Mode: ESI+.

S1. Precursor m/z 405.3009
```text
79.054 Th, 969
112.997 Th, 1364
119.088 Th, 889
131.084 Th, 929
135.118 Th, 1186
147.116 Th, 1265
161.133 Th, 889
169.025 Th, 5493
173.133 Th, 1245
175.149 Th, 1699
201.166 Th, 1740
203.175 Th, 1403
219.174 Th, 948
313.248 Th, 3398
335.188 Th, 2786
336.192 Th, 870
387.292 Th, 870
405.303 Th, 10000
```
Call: Ion formula probably C25H41O4+. Some main peaks are unassigned, so the spectrum may be mixed. Retention 9.0 min.

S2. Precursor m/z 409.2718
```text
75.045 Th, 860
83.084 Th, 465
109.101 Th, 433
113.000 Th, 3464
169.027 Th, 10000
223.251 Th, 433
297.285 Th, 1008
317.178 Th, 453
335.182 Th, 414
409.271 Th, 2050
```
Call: Ranked ion formulas (unconfirmed): C20H42O6P+, score 0.32. Retention 9.0 min.

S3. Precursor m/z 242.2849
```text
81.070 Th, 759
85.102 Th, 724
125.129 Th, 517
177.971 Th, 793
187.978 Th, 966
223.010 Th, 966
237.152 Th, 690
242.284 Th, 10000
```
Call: Ion formula probably C16H36N+. Retention 9.1 min.

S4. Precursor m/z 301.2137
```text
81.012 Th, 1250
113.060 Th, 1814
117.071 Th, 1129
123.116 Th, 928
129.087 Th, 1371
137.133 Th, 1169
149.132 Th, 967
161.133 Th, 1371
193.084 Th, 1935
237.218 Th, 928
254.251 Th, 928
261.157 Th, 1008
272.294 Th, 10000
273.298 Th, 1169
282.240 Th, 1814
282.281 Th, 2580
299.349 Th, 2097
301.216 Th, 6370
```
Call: The ion is C18H30NaO2+. Another ion of the same compound would help confirm this. Retention 9.0 min.

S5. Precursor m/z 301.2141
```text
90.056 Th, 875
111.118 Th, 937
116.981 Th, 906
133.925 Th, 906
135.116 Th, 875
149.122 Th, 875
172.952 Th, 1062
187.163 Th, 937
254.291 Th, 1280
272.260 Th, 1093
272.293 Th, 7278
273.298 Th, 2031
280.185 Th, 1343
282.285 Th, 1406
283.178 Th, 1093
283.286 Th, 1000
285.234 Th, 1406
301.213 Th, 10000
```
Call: The ion is C18H30NaO2+. Another ion of the same compound would help confirm this. Retention 8.9 min.

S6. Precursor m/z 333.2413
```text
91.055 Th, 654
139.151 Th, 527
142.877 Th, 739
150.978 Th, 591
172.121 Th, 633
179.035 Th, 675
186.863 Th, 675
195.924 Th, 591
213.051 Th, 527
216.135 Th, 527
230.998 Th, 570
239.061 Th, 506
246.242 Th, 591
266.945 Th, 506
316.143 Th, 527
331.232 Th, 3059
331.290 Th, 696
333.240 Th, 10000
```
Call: Fragments with one fitting formula: 91.055 C7H7+. Retention 9.0 min.

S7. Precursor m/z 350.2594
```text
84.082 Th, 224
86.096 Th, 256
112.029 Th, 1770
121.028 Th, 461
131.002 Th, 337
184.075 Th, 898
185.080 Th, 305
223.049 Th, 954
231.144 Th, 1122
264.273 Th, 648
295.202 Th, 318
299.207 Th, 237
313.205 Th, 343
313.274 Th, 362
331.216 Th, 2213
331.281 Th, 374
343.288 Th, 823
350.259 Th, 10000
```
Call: Fragments with one fitting formula: 86.096 C5H12N+. Retention 9.1 min.

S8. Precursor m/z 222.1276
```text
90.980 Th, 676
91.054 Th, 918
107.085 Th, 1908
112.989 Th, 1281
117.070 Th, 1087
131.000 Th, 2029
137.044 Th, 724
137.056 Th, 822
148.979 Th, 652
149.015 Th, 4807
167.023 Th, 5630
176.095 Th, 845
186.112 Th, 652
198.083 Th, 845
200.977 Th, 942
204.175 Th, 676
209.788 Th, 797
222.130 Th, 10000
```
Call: Fragments with one fitting formula: 117.070 C9H9+. Retention 9.0 min.

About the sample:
Organism: Mus musculus
Acquired on: Bruker impact HD (Q-TOF)
Time: embryonic day 17.5
Material: maternal small intestine
Dataset: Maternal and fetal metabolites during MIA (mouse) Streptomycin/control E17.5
